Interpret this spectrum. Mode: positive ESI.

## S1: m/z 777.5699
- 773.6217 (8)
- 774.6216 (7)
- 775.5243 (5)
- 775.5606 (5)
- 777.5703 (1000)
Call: Ion formula probably C40H82NaO12+. Another ion of the same compound would help confirm this. Observed at 8.2 min.
